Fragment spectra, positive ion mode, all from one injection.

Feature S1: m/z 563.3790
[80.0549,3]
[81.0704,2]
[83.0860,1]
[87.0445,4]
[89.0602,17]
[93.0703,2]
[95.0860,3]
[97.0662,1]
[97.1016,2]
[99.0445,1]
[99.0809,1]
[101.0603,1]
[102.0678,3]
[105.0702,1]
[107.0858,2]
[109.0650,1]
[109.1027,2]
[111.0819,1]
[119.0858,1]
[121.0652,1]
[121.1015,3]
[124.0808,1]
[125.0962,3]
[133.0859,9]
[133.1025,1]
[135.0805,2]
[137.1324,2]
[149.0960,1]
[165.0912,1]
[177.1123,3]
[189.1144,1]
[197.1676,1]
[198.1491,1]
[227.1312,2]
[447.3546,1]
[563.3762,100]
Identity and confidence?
Best ion formula, uncertain: C27H56NaO10+. This ion alone may not settle the call. Retention time: 5.1 min.
Peak assignments: 81.0704: C6H9+; 83.0860: C6H11+; 87.0445: C4H7O2+; 89.0602: C4H9O2+; 93.0703: C7H9+; 95.0860: C7H11+; 97.1016: C7H13+; 99.0445: C5H7O2+; 99.0809: C6H11O+; 101.0603: C5H9O2+; 105.0702: C8H9+; 107.0858: C8H11+; 109.0650: C7H9O+; 119.0858: C9H11+; 121.0652: C8H9O+; 121.1015: C9H13+; 125.0962: C8H13O+; 135.0805: C9H11O+; 137.1324: C10H17+; 149.0960: C10H13O+; 165.0912: C10H13O2+; 177.1123: C8H17O4+; 563.3762: precursor

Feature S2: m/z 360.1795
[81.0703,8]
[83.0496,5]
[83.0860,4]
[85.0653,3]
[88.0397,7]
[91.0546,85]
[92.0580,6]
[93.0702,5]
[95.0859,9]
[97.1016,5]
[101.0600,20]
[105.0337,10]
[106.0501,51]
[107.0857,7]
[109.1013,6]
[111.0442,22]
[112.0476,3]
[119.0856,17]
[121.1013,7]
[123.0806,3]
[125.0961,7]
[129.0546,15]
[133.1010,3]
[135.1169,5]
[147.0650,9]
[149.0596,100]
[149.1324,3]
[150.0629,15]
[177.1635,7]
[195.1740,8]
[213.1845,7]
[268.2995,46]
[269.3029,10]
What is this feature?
Best ion formula, uncertain: C20H26NO5+. This scan alone may not settle the call. Retention time: 5.0 min.
Peak assignments: 81.0703: C6H9+; 83.0496: C5H7O+; 83.0860: C6H11+; 91.0546: C7H7+; 93.0702: C7H9+; 95.0859: C7H11+; 97.1016: C7H13+; 101.0600: C5H9O2+; 105.0337: C7H5O+; 107.0857: C8H11+; 109.1013: C8H13+; 111.0442: C6H7O2+; 119.0856: C9H11+; 121.1013: C9H13+; 125.0961: C8H13O+; 129.0546: C6H9O3+; 135.1169: C10H15+; 147.0650: C6H11O4+; 149.0596: C9H9O2+; 177.1635: C13H21+

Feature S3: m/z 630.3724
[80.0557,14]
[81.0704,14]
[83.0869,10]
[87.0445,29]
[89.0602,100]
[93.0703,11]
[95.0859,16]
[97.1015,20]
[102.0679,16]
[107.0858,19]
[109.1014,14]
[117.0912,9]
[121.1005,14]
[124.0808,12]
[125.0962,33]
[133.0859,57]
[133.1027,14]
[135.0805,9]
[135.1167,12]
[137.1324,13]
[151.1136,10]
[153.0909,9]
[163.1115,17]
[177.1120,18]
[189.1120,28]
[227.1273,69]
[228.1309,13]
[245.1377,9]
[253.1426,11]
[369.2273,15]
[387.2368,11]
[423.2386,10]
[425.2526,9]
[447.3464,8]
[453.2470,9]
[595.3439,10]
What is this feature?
By mass alone: 137.1324 C10H17+, 135.1167 C10H15+, 135.0805 C9H11O+, 125.0962 C8H13O+, 117.0912 C6H13O2+, 109.1014 C8H13+, 107.0858 C8H11+, 97.1015 C7H13+, 95.0859 C7H11+, 93.0703 C7H9+, 89.0602 C4H9O2+, 87.0445 C4H7O2+, 81.0704 C6H9+. Possible markers: 89.0602 (polyethylene glycol unit). Retention time: 5.0 min.

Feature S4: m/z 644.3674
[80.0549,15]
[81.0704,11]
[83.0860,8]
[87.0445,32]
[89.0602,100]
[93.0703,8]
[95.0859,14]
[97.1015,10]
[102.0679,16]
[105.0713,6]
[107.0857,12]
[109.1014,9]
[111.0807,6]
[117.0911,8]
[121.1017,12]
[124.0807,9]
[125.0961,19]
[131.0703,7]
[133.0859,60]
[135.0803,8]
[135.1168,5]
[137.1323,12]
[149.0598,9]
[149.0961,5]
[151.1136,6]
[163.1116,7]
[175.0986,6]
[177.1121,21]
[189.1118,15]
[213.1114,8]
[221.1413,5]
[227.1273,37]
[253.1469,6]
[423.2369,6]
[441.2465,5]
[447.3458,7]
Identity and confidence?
By mass alone: 149.0961 C10H13O+, 137.1323 C10H17+, 135.1168 C10H15+, 131.0703 C6H11O3+, 125.0961 C8H13O+, 121.1017 C9H13+, 117.0911 C6H13O2+, 111.0807 C7H11O+, 109.1014 C8H13+, 107.0857 C8H11+, 97.1015 C7H13+, 95.0859 C7H11+, 93.0703 C7H9+, 89.0602 C4H9O2+, 87.0445 C4H7O2+, 83.0860 C6H11+, 81.0704 C6H9+. Possible markers: 89.0602 (polyethylene glycol unit). Retention time: 5.0 min.

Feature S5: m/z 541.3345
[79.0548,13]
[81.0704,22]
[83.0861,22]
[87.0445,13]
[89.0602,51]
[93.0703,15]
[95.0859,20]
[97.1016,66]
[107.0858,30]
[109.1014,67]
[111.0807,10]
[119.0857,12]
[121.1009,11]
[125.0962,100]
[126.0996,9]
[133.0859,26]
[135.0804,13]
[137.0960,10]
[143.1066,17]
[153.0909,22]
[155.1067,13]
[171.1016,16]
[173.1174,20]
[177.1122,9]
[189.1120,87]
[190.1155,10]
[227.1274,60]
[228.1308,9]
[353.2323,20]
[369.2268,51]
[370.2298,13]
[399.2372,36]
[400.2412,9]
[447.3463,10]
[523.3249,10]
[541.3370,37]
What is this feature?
Best ion formula, uncertain: C27H50NaO9+. This spectrum alone may not be enough to confirm it. Retention time: 5.1 min.
Structure candidates for C27H50O9 [M+Na]+, most likely first: CCCCCCCCC(CC(=O)O)OC(=O)CC(CCCCCCC)OC1OC(C)C(O)C(O)C1O (in silico) 0.09; CCCCCCCC(CC(=O)OC)OC(=O)CC(CCCCCCC)OC1OC(C)C(O)C(O)C1O (in silico) 0.03; not listed 0.88
Peak assignments: 79.0548: C6H7+; 81.0704: C6H9+; 83.0861: C6H11+; 87.0445: C4H7O2+; 89.0602: C4H9O2+; 93.0703: C7H9+; 95.0859: C7H11+; 97.1016: C7H13+; 107.0858: C8H11+; 109.1014: C8H13+; 111.0807: C7H11O+; 119.0857: C9H11+; 121.1009: C9H13+; 125.0962: C8H13O+; 135.0804: C9H11O+; 137.0960: C9H13O+; 143.1066: C8H15O2+; 153.0909: C9H13O2+; 155.1067: C9H15O2+; 171.1016: C9H15O3+; 173.1174: C9H17O3+; 177.1122: C8H17O4+; 189.1120: C9H17O4+; 227.1274: C12H19O4+; 353.2323: C20H33O5+; 523.3249: C27H48NaO8+; 541.3370: precursor

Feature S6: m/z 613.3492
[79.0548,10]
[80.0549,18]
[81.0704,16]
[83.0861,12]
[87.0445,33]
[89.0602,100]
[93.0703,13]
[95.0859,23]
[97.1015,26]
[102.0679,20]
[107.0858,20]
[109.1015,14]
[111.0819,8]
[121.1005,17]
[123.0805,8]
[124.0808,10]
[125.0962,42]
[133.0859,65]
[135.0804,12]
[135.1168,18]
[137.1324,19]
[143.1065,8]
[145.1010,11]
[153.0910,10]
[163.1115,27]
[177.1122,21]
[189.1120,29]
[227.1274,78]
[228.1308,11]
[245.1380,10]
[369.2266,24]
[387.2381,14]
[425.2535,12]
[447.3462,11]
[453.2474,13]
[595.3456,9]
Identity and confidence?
By mass alone: 145.1010 C11H13+, 137.1324 C10H17+, 135.1168 C10H15+, 125.0962 C8H13O+, 123.0805 C8H11O+, 109.1015 C8H13+, 107.0858 C8H11+, 97.1015 C7H13+, 95.0859 C7H11+, 93.0703 C7H9+, 89.0602 C4H9O2+, 87.0445 C4H7O2+, 83.0861 C6H11+, 81.0704 C6H9+, 79.0548 C6H7+. Possible markers: 89.0602 (polyethylene glycol unit). Formula candidates: C32H54O9P+ (score 0.35, explains 92%). Retention time: 5.1 min.

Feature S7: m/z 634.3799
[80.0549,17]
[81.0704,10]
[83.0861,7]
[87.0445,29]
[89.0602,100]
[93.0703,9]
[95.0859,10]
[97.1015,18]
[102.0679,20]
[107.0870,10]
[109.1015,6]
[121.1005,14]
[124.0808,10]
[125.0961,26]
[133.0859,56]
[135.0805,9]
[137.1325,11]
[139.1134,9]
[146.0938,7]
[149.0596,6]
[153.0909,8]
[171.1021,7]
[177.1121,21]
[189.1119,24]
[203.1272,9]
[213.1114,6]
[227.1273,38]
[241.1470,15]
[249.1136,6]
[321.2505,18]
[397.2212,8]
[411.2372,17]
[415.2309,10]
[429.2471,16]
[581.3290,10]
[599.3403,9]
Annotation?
Best ion formula, uncertain: C31H56NO12+. Retention time: 5.0 min.
Peak assignments: 81.0704: C6H9+; 83.0861: C6H11+; 87.0445: C4H7O2+; 89.0602: C4H9O2+; 93.0703: C7H9+; 95.0859: C7H11+; 97.1015: C7H13+; 109.1015: C8H13+; 121.1005: C9H13+; 125.0961: C8H13O+; 135.0805: C9H11O+; 137.1325: C10H17+; 149.0596: C9H9O2+; 153.0909: C9H13O2+; 171.1021: C9H15O3+; 177.1121: C8H17O4+; 189.1119: C9H17O4+; 203.1272: C10H19O4+; 213.1114: C11H17O4+; 227.1273: C12H19O4+; 241.1470: C16H19NO+•; 249.1136: C14H17O4+; 397.2212: C21H33O7+; 411.2372: C22H35O7+; 429.2471: C22H37O8+

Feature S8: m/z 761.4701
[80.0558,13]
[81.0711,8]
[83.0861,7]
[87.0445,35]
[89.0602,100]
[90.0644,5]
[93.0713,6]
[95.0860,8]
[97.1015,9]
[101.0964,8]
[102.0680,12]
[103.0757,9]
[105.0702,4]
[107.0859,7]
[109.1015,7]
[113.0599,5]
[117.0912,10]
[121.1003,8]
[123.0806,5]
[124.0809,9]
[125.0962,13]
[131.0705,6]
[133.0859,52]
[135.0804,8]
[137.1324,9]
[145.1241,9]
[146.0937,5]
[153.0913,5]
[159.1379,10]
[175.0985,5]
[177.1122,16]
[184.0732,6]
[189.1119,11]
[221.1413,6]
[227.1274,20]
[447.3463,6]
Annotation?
By mass alone: 137.1324 C10H17+, 131.0705 C6H11O3+, 125.0962 C8H13O+, 117.0912 C6H13O2+, 113.0599 C6H9O2+, 109.1015 C8H13+, 107.0859 C8H11+, 103.0757 C5H11O2+, 101.0964 C6H13O+, 97.1015 C7H13+, 95.0860 C7H11+, 89.0602 C4H9O2+, 87.0445 C4H7O2+, 83.0861 C6H11+. Possible markers: 89.0602 (polyethylene glycol unit). Retention time: 5.0 min.

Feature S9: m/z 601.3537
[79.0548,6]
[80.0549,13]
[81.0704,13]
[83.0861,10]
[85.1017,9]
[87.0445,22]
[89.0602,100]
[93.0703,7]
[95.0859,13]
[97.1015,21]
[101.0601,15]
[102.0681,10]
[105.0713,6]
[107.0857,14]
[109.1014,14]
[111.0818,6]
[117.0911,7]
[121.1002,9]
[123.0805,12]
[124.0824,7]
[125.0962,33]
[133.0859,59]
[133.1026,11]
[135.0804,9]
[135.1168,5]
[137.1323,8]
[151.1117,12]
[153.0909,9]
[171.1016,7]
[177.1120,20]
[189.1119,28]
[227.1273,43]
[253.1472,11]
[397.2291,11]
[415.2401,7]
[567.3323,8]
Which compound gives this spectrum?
By mass alone: 137.1323 C10H17+, 135.1168 C10H15+, 125.0962 C8H13O+, 123.0805 C8H11O+, 117.0911 C6H13O2+, 109.1014 C8H13+, 107.0857 C8H11+, 101.0601 C5H9O2+, 97.1015 C7H13+, 95.0859 C7H11+, 93.0703 C7H9+, 89.0602 C4H9O2+, 87.0445 C4H7O2+, 85.1017 C6H13+, 83.0861 C6H11+, 81.0704 C6H9+, 79.0548 C6H7+. Possible markers: 89.0602 (polyethylene glycol unit). Formula candidates: C26H53N2O13+ (score 0.16, explains 89%). Retention time: 5.0 min.

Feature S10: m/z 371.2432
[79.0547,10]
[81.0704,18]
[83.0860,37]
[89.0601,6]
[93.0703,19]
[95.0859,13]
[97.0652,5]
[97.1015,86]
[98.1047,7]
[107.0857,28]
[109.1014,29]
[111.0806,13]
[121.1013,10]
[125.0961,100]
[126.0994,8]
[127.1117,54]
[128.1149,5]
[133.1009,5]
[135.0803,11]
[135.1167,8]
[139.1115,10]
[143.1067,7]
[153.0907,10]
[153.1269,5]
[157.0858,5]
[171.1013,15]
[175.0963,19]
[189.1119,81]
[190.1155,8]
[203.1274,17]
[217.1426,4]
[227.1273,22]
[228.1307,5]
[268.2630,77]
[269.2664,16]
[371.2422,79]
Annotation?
C20H35O6+; most likely C20H34O6 as [M+H]+. No structure assigned. Retention time: 5.1 min.
Peak assignments: 79.0547: C6H7+; 81.0704: C6H9+; 83.0860: C6H11+; 89.0601: C4H9O2+; 93.0703: C7H9+; 95.0859: C7H11+; 97.0652: C6H9O+; 97.1015: C7H13+; 107.0857: C8H11+; 109.1014: C8H13+; 111.0806: C7H11O+; 121.1013: C9H13+; 125.0961: C8H13O+; 127.1117: C8H15O+; 135.0803: C9H11O+; 135.1167: C10H15+; 139.1115: C9H15O+; 143.1067: C8H15O2+; 153.0907: C9H13O2+; 153.1269: C10H17O+; 157.0858: C8H13O3+; 171.1013: C9H15O3+; 175.0963: C8H15O4+; 189.1119: C9H17O4+; 203.1274: C10H19O4+; 227.1273: C12H19O4+; 371.2422: precursor

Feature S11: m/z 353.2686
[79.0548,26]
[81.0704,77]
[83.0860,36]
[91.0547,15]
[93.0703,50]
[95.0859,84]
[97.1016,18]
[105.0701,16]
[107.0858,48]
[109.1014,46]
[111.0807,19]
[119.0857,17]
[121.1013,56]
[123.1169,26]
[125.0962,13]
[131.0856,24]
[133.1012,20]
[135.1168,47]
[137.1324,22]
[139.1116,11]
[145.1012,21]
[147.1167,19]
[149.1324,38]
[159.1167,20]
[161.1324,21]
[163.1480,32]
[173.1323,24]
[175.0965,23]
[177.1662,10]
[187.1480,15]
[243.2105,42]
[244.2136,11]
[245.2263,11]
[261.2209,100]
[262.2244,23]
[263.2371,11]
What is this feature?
A weak lead: MG 18:3, C21H36O4, [M+H]+. Retention time: 5.1 min.
Peak assignments: 79.0548: C6H7+; 81.0704: C6H9+; 83.0860: C6H11+; 91.0547: C7H7+; 93.0703: C7H9+; 95.0859: C7H11+; 97.1016: C7H13+; 105.0701: C8H9+; 107.0858: C8H11+; 109.1014: C8H13+; 111.0807: C7H11O+; 119.0857: C9H11+; 121.1013: C9H13+; 123.1169: C9H15+; 125.0962: C8H13O+; 131.0856: C10H11+; 135.1168: C10H15+; 137.1324: C10H17+; 139.1116: C9H15O+; 145.1012: C11H13+; 147.1167: C11H15+; 149.1324: C11H17+; 159.1167: C12H15+; 161.1324: C12H17+; 163.1480: C12H19+; 173.1323: C13H17+; 175.0965: C8H15O4+; 187.1480: C14H19+; 243.2105: C18H27+; 245.2263: C18H29+; 261.2209: C18H29O+; 263.2371: C18H31O+

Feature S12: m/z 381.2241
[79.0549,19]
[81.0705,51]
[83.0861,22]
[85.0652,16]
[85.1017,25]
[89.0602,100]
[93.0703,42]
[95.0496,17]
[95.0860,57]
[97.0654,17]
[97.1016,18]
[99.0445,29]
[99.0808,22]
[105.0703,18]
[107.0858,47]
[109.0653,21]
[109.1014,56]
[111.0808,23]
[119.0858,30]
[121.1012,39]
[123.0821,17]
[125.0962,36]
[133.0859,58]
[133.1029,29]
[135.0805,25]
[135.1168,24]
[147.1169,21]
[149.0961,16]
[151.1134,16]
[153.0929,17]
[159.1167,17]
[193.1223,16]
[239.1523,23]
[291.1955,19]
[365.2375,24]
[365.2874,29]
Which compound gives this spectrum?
Best ion formula, uncertain: C19H34NaO6+. This ion alone may not settle the call. Retention time: 5.0 min.
Peak assignments: 79.0549: C6H7+; 81.0705: C6H9+; 83.0861: C6H11+; 85.0652: C5H9O+; 85.1017: C6H13+; 89.0602: C4H9O2+; 93.0703: C7H9+; 95.0496: C6H7O+; 95.0860: C7H11+; 97.0654: C6H9O+; 97.1016: C7H13+; 99.0445: C5H7O2+; 99.0808: C6H11O+; 105.0703: C8H9+; 107.0858: C8H11+; 109.0653: C7H9O+; 109.1014: C8H13+; 111.0808: C7H11O+; 119.0858: C9H11+; 121.1012: C9H13+; 125.0962: C8H13O+; 135.0805: C9H11O+; 135.1168: C10H15+; 147.1169: C11H15+; 149.0961: C10H13O+; 159.1167: C12H15+; 193.1223: C12H17O2+; 291.1955: C18H27O3+

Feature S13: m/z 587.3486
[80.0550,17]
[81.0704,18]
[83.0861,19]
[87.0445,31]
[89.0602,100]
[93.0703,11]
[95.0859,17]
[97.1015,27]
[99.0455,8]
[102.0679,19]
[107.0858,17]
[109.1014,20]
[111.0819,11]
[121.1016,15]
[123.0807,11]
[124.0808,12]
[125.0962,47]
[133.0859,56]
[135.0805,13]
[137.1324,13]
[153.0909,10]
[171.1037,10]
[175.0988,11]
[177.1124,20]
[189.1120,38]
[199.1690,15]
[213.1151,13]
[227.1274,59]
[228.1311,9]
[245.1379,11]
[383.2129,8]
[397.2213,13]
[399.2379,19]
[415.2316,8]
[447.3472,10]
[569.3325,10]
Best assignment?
By mass alone: 137.1324 C10H17+, 135.0805 C9H11O+, 125.0962 C8H13O+, 123.0807 C8H11O+, 121.1016 C9H13+, 109.1014 C8H13+, 107.0858 C8H11+, 97.1015 C7H13+, 95.0859 C7H11+, 93.0703 C7H9+, 89.0602 C4H9O2+, 87.0445 C4H7O2+, 83.0861 C6H11+, 81.0704 C6H9+. Possible markers: 89.0602 (polyethylene glycol unit). Retention time: 5.0 min.

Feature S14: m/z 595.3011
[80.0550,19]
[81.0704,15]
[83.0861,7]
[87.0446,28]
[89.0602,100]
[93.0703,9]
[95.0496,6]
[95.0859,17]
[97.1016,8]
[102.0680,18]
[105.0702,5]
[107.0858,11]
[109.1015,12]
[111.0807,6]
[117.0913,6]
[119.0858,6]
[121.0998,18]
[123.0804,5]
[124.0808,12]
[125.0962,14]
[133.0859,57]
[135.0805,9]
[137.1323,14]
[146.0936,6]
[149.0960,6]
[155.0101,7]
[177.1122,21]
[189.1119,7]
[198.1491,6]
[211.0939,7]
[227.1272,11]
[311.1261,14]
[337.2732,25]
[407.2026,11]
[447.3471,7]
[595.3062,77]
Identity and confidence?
By mass alone: 137.1323 C10H17+, 135.0805 C9H11O+, 125.0962 C8H13O+, 119.0858 C9H11+, 117.0913 C6H13O2+, 111.0807 C7H11O+, 109.1015 C8H13+, 107.0858 C8H11+, 105.0702 C8H9+, 97.1016 C7H13+, 95.0859 C7H11+, 95.0496 C6H7O+, 93.0703 C7H9+, 89.0602 C4H9O2+, 87.0446 C4H7O2+, 83.0861 C6H11+, 81.0704 C6H9+. Possible markers: 89.0602 (polyethylene glycol unit). Retention time: 5.0 min.

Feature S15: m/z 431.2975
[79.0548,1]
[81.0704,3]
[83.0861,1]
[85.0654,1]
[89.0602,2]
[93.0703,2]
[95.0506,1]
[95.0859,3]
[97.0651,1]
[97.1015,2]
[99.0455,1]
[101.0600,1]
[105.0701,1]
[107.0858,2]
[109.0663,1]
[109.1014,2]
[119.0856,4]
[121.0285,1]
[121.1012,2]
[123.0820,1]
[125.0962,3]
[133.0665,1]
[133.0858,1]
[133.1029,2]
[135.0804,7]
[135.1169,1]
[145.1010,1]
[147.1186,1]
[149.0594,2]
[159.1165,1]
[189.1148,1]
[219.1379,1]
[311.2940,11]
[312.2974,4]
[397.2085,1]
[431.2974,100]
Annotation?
By mass alone: 159.1165 C12H15+, 145.1010 C11H13+, 135.1169 C10H15+, 125.0962 C8H13O+, 121.1012 C9H13+, 119.0856 C9H11+, 109.1014 C8H13+, 107.0858 C8H11+, 105.0701 C8H9+, 101.0600 C5H9O2+, 97.1015 C7H13+, 97.0651 C6H9O+, 95.0859 C7H11+, 93.0703 C7H9+, 89.0602 C4H9O2+, 85.0654 C5H9O+, 83.0861 C6H11+, 81.0704 C6H9+, 79.0548 C6H7+. Possible markers: 89.0602 (polyethylene glycol unit). Retention time: 5.1 min.

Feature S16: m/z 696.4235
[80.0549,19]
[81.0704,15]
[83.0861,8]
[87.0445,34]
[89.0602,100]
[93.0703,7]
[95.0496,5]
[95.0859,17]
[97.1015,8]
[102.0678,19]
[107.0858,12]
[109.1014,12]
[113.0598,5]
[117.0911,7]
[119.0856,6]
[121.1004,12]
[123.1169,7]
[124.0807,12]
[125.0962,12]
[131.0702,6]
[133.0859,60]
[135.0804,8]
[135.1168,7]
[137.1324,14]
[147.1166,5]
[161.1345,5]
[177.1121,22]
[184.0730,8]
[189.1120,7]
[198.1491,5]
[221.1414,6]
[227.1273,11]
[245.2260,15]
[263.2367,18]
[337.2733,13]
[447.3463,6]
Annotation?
By mass alone: 147.1166 C11H15+, 137.1324 C10H17+, 135.1168 C10H15+, 125.0962 C8H13O+, 123.1169 C9H15+, 119.0856 C9H11+, 117.0911 C6H13O2+, 113.0598 C6H9O2+, 109.1014 C8H13+, 107.0858 C8H11+, 97.1015 C7H13+, 95.0859 C7H11+, 95.0496 C6H7O+, 93.0703 C7H9+, 89.0602 C4H9O2+, 87.0445 C4H7O2+, 83.0861 C6H11+, 81.0704 C6H9+. Possible markers: 89.0602 (polyethylene glycol unit). Formula candidates: C37H63NO9P+ (score 0.46, explains 87%). Retention time: 5.0 min.

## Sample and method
Listed for the study as a whole: Homo sapiens, environmental samples
MS platform: Orbitrap (Q-Exactive)
Study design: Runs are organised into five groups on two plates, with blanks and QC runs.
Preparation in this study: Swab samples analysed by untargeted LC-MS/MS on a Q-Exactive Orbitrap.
Material: swab
